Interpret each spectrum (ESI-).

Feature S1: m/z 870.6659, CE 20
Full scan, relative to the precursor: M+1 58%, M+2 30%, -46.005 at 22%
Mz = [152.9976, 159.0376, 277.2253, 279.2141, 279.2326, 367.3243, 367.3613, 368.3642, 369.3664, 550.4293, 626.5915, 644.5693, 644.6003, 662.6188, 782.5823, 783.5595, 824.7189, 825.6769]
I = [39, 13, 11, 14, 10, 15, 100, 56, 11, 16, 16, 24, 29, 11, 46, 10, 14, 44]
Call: Composition C49H92NO11-; not identified further. A better scan would help confirm this. Eluted at 5.5 min.
Peak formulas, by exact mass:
  m/z 279.2326 C18H31O2-
  m/z 367.3613 C24H47O2-
  m/z 550.4293 C29H60NO8-
  m/z 626.5915 C42H76NO2-
  m/z 644.6003 C42H78NO3-
  m/z 662.6188 C46H80NO-
  m/z 782.5823 C44H80NO10-
  m/z 783.5595 C44H79O11-

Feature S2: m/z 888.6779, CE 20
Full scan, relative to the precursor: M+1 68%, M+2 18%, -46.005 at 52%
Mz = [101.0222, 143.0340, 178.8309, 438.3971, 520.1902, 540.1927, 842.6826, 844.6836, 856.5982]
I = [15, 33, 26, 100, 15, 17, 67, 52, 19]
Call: Best ion formula, uncertain: C49H94NO12-. Likely class: Sphingolipids. Eluted at 5.3 min.
Peak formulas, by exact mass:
  m/z 143.0340 C6H7O4-
  m/z 438.3971 C27H52NO3-
  m/z 844.6836 C48H94NO10-

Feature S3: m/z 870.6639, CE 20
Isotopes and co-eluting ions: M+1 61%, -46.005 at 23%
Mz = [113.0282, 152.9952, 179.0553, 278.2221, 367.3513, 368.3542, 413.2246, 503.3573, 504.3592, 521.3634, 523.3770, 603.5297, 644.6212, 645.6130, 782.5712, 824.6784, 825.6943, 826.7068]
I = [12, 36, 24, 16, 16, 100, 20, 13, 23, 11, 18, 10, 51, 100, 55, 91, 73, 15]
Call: Composition C49H92NO11-; not identified further. A better scan would help confirm this. Eluted at 5.4 min.
Peak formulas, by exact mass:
  m/z 179.0553 C6H11O6-
  m/z 368.3542 C23H46NO2-
  m/z 503.3573 C27H51O8-
  m/z 521.3634 C27H53O9-
  m/z 603.5297 C39H71O4-
  m/z 644.6212 C39H82NO5-
  m/z 645.6130 C43H81O3-
  m/z 782.5712 C44H80NO10-

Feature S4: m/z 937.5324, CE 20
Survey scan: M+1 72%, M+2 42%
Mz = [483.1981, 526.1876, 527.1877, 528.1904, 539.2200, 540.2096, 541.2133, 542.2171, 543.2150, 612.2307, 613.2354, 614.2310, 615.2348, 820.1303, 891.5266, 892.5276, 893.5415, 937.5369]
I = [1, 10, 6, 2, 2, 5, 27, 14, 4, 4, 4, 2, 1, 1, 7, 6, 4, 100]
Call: Losses from the precursor: CO2 to 893.5415, CH2O2 to 891.5266. Formula: undetermined. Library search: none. Eluted at 5.3 min.

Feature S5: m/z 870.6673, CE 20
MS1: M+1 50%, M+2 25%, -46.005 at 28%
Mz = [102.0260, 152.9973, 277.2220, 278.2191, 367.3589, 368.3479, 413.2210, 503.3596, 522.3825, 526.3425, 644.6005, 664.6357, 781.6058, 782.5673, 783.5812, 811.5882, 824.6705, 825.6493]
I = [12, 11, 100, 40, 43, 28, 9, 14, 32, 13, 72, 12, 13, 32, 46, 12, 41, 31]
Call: Composition C49H92NO11-; not identified further. Likely class: Sphingolipids. A better scan would help confirm this. Eluted at 5.4 min.
Peak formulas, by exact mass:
  m/z 367.3589 C24H47O2-
  m/z 503.3596 C27H51O8-
  m/z 522.3825 C30H52NO6-
  m/z 526.3425 C28H48NO8-
  m/z 644.6005 C42H78NO3-
  m/z 664.6357 C46H82NO-
  m/z 811.5882 C46H83O11-
  m/z 825.6493 C48H89O10-

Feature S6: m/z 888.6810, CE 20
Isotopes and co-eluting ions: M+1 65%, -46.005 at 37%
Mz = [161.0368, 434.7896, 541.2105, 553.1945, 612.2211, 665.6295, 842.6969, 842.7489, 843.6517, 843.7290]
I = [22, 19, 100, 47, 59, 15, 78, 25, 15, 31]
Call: Composition C49H94NO12-; not identified further. A better scan would help confirm this. Some main peaks are unassigned, so the spectrum may be mixed. Eluted at 5.3 min.

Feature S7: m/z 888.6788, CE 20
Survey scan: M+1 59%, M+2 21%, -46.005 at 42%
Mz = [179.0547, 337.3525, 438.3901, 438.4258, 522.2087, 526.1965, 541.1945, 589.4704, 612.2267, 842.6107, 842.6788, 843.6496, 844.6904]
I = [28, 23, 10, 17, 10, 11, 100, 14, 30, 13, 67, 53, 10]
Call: Best ion formula, uncertain: C49H94NO12-. Likely class: Sphingolipids. Eluted at 5.3 min.
Peak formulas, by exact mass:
  m/z 179.0547 C6H11O6-
  m/z 438.3901 C27H52NO3-
  m/z 438.4258 C28H56NO2-
  m/z 589.4704 C33H65O8-
  m/z 842.6788 C48H92NO10-
  m/z 843.6496 C48H91O11-
  m/z 844.6904 C48H94NO10-

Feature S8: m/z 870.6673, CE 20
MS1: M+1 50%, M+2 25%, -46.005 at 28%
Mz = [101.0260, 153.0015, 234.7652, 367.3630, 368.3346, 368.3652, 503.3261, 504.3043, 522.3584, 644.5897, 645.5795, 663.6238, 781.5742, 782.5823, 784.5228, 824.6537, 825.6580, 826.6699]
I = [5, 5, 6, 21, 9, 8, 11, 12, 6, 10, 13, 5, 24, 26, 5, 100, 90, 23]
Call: Best ion formula, uncertain: C49H92NO11-. Eluted at 5.4 min.
Peak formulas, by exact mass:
  m/z 101.0260 C4H5O3-
  m/z 368.3346 C26H42N-
  m/z 503.3261 C26H47O9-
  m/z 522.3584 C26H52NO9-
  m/z 645.5795 C42H77O4-
  m/z 663.6238 C43H83O4-
  m/z 781.5742 C45H81O10-
  m/z 782.5823 C44H80NO10-
  m/z 824.6537 C48H90NO9-
  m/z 826.6699 C48H92NO9-

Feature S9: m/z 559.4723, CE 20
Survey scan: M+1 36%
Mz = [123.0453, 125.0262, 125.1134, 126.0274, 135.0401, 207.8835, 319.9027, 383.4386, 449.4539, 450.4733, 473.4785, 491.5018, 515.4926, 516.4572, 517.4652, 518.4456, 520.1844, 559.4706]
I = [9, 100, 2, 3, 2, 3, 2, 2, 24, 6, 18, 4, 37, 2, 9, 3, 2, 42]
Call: Composition C36H63O4-; not identified further. A better scan would help confirm this. Some main peaks are unassigned, so the spectrum may be mixed. Eluted at 5.5 min.

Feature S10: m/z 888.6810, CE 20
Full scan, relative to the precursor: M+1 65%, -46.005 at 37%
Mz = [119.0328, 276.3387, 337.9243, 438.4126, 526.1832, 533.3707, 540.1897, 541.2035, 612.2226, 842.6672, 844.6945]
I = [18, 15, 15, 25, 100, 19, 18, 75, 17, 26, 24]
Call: Best ion formula, uncertain: C49H94NO12-. Some main peaks are unassigned, so the spectrum may be mixed. Eluted at 5.3 min.

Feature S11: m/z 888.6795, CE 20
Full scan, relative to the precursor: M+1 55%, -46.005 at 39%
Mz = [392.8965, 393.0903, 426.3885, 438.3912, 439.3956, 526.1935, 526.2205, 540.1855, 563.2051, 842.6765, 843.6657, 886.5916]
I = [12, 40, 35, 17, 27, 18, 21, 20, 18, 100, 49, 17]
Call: Best ion formula, uncertain: C49H94NO12-. Eluted at 5.3 min.

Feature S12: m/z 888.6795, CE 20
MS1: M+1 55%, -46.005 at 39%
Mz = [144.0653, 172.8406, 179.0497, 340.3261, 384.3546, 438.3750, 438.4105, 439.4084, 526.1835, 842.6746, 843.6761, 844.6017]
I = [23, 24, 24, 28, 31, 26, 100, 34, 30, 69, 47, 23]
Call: Best ion formula, uncertain: C49H94NO12-. Eluted at 5.3 min.
Peak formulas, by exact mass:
  m/z 144.0653 C6H10NO3-
  m/z 179.0497 C13H7O-
  m/z 438.3750 C30H48NO-
  m/z 438.4105 C31H52N-
  m/z 842.6746 C48H92NO10-

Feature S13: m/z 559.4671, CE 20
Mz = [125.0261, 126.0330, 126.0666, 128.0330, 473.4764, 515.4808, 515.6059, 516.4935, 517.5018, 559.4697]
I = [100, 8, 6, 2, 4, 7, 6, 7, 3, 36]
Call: Composition C36H63O4-; not identified further. A better scan would help confirm this. Some main peaks are unassigned, so the spectrum may be mixed. Eluted at 5.5 min.

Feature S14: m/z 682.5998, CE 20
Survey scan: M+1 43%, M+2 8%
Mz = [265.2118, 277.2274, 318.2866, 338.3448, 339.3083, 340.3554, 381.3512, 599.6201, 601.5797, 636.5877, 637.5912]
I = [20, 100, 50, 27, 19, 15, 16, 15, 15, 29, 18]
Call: Probably Cer 40:1;O3, C40H79NO4, as [M+HCOO]-. Eluted at 5.4 min.
Peak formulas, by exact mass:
  m/z 338.3448 C22H44NO-
  m/z 339.3083 C25H39-
  m/z 340.3554 C22H46NO-
  m/z 601.5797 C37H77O5-
  m/z 636.5877 C40H78NO4-

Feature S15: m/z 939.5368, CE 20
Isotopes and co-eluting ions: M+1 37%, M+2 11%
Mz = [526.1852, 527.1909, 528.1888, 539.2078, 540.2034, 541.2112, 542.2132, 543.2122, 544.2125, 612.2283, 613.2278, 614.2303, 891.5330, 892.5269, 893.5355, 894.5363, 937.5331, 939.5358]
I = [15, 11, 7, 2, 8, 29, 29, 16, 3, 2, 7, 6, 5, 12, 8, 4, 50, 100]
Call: Losses from the precursor: CH2O2 to 893.5355, CH4S to 891.5330. Formula: undetermined. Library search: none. Eluted at 5.3 min.

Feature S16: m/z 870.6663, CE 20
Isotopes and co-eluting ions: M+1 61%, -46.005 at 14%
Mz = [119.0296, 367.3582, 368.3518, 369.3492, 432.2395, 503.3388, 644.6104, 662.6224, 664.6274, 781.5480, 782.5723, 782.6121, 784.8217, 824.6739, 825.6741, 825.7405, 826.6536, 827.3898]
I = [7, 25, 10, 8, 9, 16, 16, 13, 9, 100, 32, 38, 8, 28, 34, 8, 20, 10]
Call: Composition C49H92NO11-; not identified further. Likely class: Sphingolipids. A better scan would help confirm this. Eluted at 5.4 min.
Peak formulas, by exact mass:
  m/z 367.3582 C24H47O2-
  m/z 368.3518 C23H46NO2-
  m/z 369.3492 C27H45-
  m/z 644.6104 C46H78N-
  m/z 662.6224 C46H80NO-
  m/z 664.6274 C42H82NO4-
  m/z 782.5723 C44H80NO10-
  m/z 782.6121 C45H84NO9-

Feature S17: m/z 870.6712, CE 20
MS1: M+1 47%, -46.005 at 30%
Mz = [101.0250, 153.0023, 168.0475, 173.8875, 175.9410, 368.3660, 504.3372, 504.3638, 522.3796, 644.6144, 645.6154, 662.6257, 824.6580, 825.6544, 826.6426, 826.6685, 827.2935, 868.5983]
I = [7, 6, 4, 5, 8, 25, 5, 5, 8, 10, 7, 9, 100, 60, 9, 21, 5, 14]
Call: Best ion formula, uncertain: C49H92NO11-. Eluted at 5.4 min.
Peak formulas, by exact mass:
  m/z 101.0250 C4H5O3-
  m/z 153.0023 C3H5O7-
  m/z 522.3796 C30H52NO6-
  m/z 645.6154 C43H81O3-
  m/z 662.6257 C46H80NO-
  m/z 824.6580 C48H90NO9-
  m/z 826.6426 C47H88NO10-
  m/z 826.6685 C48H92NO9-

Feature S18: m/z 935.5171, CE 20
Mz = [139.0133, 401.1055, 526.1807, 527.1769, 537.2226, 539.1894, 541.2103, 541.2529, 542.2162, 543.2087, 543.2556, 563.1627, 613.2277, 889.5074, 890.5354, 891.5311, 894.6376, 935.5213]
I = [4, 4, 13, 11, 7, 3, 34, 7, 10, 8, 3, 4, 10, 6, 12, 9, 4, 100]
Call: Losses from the precursor: CO2 to 891.5311, CH2O2 to 889.5074. Small ions: 139.0133 C5H3N2O3-. Formula: undetermined. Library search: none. Eluted at 4.9 min.

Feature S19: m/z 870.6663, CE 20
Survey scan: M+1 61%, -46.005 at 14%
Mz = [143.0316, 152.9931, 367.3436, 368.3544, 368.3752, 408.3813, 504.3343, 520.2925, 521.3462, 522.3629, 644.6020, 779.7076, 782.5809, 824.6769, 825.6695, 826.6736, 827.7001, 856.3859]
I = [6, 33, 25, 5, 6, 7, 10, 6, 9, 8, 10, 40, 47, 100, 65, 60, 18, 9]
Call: Composition C49H92NO11-; not identified further. Likely class: Sphingolipids. A better scan would help confirm this. Eluted at 5.4 min.
Peak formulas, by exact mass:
  m/z 368.3544 C23H46NO2-
  m/z 408.3813 C26H50NO2-
  m/z 522.3629 C26H52NO9-
  m/z 644.6020 C42H78NO3-
  m/z 782.5809 C44H80NO10-
  m/z 826.6736 C48H92NO9-

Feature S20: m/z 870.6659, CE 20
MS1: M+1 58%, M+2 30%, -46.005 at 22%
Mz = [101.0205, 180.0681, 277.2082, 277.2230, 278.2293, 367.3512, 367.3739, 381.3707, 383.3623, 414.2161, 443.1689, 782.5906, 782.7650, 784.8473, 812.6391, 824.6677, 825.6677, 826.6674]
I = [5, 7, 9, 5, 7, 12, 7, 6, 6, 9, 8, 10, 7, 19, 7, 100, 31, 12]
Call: Best ion formula, uncertain: C49H92NO11-. Likely class: Sphingolipids. Eluted at 5.5 min.
Peak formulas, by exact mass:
  m/z 180.0681 C9H10NO3-
  m/z 381.3707 C25H49O2-
  m/z 414.2161 C20H32NO8-
  m/z 782.5906 C48H80NO7-
  m/z 824.6677 C48H90NO9-
  m/z 826.6674 C48H92NO9-

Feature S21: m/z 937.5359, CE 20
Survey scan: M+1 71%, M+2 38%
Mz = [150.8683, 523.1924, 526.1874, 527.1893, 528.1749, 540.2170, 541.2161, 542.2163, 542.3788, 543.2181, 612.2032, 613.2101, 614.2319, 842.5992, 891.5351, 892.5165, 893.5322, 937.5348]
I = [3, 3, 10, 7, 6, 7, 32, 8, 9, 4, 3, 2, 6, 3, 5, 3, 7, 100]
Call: Losses from the precursor: CH3NO to 892.5165, CH2O2 to 891.5351. Formula: undetermined. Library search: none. Eluted at 5.4 min.

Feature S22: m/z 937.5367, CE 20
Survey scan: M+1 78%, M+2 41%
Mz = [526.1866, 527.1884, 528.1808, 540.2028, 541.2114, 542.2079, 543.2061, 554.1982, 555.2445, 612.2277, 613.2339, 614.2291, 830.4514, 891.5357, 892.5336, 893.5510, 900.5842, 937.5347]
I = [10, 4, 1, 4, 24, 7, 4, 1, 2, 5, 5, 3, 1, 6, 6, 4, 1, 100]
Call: Losses from the precursor: CO2 to 893.5510, CH2O2 to 891.5357. Formula: undetermined. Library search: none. Eluted at 5.3 min.

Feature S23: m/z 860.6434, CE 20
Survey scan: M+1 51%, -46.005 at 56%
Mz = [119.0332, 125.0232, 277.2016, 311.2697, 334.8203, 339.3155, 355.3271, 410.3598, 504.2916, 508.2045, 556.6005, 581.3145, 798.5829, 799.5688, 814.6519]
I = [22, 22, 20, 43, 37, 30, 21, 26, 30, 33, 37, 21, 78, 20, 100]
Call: Best ion formula, uncertain: C47H90NO12-. Eluted at 4.8 min.
Peak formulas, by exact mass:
  m/z 119.0332 C4H7O4-
  m/z 125.0232 C6H5O3-
  m/z 277.2016 C14H29O5-
  m/z 410.3598 C25H48NO3-

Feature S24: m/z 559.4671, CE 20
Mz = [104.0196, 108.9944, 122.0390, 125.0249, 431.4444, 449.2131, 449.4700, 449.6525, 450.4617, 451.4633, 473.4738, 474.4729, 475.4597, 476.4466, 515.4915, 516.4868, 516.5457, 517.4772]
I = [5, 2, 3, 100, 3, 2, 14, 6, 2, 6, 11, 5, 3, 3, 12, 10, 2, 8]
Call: Ion C36H63O4-, likely [M-H]- of C36H64O4; structure open. A better scan would help confirm this. Eluted at 5.5 min.
Chance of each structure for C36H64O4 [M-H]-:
  CCCCCCCCCCCCCCCCCCCCCCCCCCCCCC(=O)c1c(O)cc(O)cc1O (in silico) 0.17
  other 0.83
Peak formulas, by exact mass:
  m/z 125.0249 C6H5O3-
  m/z 473.4738 C33H61O-

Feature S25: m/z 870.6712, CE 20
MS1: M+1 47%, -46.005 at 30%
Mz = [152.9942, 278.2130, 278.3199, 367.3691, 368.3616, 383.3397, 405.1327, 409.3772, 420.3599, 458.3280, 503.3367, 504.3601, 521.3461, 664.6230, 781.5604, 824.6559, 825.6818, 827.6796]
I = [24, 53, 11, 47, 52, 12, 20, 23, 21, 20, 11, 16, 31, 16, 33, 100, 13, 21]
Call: Best ion formula, uncertain: C49H92NO11-. Eluted at 5.4 min.
Peak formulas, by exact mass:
  m/z 278.2130 C17H28NO2-
  m/z 458.3280 C28H44NO4-
  m/z 664.6230 C42H82NO4-
  m/z 824.6559 C48H90NO9-

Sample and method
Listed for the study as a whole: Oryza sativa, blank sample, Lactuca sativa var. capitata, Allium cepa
Mass spectrometer: Waters Xevo G2 Q-Tof
This injection: growth med: soil (promix and vermiculite); organism: Cucurbita maxima; tissue: leaf, stem; cultivar: Ebisu
Project: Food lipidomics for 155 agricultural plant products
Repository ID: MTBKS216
